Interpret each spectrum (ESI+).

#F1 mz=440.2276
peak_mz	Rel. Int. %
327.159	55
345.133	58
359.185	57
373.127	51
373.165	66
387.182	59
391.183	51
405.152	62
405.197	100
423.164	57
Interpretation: C22H34NO8+; most likely C22H30O8 as [M+NH4]+. No structure assigned. Observed at 420 s.

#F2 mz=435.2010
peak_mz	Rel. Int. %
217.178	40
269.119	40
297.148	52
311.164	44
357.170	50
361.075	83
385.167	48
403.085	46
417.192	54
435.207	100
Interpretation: Best ion formula, uncertain: C23H31O8+. Observed at 427 s.
Assigned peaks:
- 417.192: C23H29O7+ (loss of H2O)
- 357.170: C21H25O5+ (loss of C2H6O3)
- 311.164: C20H23O3+
- 297.148: C19H21O3+

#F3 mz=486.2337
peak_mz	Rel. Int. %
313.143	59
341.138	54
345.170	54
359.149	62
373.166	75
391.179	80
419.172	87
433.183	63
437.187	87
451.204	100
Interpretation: The ion is C23H36NO10+. Observed at 428 s.

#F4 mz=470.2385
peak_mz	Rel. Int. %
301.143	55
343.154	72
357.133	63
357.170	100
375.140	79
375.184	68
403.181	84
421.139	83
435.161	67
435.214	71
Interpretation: C23H36NO9+; most likely C23H32O9 as [M+NH4]+. No structure assigned. Observed at 432 s.

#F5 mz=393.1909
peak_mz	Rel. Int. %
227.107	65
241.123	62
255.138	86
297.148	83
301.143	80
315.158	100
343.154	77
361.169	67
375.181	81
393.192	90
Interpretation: C21H29O7+; most likely C21H28O7 as [M+H]+. No structure assigned. Observed at 432 s.
Assigned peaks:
- 393.192: C21H29O7+ (precursor)
- 375.181: C21H27O6+ (loss of H2O)
- 343.154: C20H23O5+ (loss of CH6O2)
- 315.158: C19H23O4+ (loss of C2H6O3)
- 301.143: C18H21O4+ (loss of C3H8O3)
- 297.148: C19H21O3+ (loss of C2H8O4)
- 255.138: C17H19O2+
- 241.123: C16H17O2+
- 227.107: C15H15O2+

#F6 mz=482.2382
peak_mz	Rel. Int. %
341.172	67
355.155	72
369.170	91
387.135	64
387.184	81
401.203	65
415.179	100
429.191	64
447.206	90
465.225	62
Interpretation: The ion is C24H36NO9+. Observed at 434 s.

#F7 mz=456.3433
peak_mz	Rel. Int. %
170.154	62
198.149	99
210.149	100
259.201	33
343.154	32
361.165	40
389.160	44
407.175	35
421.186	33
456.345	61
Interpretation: C24H46N3O5+; most likely C24H45N3O5 as [M+H]+. No structure assigned. Much of the strong signal is not assigned to this ion. Observed at 435 s.

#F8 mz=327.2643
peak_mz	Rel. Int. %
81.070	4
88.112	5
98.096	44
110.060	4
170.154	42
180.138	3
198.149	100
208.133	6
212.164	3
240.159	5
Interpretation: C18H35N2O3+; most likely C18H34N2O3 as [M+H]+. No structure assigned. Observed at 444 s.
Assigned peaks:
- 240.159: C13H22NO3+ (loss of C5H13N)
- 198.149: C11H20NO2+
- 170.154: C10H20NO+
- 110.060: C6H8NO+
- 98.096: C6H12N+
- 88.112: C5H14N+
- 81.070: C6H9+

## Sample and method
Source given for the study: environmental samples
MS platform: Q Exactive
Extract: solid phase extraction (PPL), methanol
Material: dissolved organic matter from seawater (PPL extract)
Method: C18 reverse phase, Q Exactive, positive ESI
Study: Lab ETNP 2017 and 2018
